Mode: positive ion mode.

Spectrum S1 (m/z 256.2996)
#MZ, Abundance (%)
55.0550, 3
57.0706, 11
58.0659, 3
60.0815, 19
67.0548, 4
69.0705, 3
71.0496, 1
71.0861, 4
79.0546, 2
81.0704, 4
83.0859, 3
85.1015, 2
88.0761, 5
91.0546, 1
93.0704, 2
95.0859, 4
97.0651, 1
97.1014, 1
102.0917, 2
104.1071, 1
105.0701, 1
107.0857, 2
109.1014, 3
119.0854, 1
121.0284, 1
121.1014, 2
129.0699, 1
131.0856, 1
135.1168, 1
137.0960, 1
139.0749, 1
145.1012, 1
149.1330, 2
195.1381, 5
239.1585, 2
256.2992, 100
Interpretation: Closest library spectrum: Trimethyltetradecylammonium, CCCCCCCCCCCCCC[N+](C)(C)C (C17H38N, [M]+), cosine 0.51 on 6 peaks; too weak to name it. Tentative formulas, best first: C17H38N+, score 0.84. Under C17H38N+: peaks explained: 97.1014 C7H13+, 85.1015 C6H13+, 83.0859 C6H11+, 71.0861 C5H11+, 69.0705 C5H9+, 60.0815 C3H10N+, 58.0659 C3H8N+, 57.0706 C4H9+, 55.0550 C4H7+. It comes off at 3.2 min.

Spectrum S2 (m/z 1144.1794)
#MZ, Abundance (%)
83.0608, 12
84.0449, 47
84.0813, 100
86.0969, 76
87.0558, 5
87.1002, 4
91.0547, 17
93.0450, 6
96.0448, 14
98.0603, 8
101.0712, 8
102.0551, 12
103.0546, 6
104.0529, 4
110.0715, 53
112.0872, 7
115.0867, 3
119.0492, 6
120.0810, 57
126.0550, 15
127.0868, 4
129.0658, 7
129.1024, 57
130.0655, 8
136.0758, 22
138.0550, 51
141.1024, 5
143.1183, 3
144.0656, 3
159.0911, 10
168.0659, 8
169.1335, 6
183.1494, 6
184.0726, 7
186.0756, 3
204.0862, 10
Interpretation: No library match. Formula: undetermined. Small ions: 130.0655 C9H8N+, 129.0658 C5H9N2O2+, 120.0810 C8H10N+, 112.0872 C5H10N3+, 110.0715 C5H8N3+, 103.0546 C8H7+, 102.0551 C4H8NO2+, 101.0712 C4H9N2O+, 98.0603 C5H8NO+, 96.0448 C5H6NO+, 93.0450 C5H5N2+, 91.0547 C7H7+, 87.0558 C3H7N2O+, 86.0969 C5H12N+, 84.0813 C5H10N+, 84.0449 C4H6NO+, 83.0608 C4H7N2+. It comes off at 5.9 min.

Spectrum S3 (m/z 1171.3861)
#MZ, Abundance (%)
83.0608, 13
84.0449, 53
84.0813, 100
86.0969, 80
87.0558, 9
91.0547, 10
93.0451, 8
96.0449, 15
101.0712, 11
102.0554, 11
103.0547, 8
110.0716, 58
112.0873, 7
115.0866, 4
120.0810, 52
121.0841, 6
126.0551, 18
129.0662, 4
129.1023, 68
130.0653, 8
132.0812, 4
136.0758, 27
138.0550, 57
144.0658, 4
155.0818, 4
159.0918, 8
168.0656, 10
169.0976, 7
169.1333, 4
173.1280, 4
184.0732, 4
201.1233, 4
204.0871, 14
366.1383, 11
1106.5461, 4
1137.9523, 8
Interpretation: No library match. Formula: undetermined. Small ions: 159.0918 C10H11N2+, 130.0653 C9H8N+, 120.0810 C8H10N+, 112.0873 C5H10N3+, 110.0716 C5H8N3+, 103.0547 C8H7+, 102.0554 C4H8NO2+, 101.0712 C4H9N2O+, 96.0449 C5H6NO+, 93.0451 C5H5N2+, 91.0547 C7H7+, 87.0558 C3H7N2O+, 86.0969 C5H12N+, 84.0813 C5H10N+, 84.0449 C4H6NO+, 83.0608 C4H7N2+. It comes off at 5.9 min.

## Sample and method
Species: Mus musculus
MS platform: Q Exactive
Study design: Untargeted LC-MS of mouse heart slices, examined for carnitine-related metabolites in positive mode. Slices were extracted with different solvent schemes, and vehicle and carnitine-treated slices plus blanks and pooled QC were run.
Latitude and longitude as deposited: 35.19 N, 97.44 W
Extract: methanol-water (1:1)
Material: heart slices
Method: C8 column, positive mode, Q Exactive
Project: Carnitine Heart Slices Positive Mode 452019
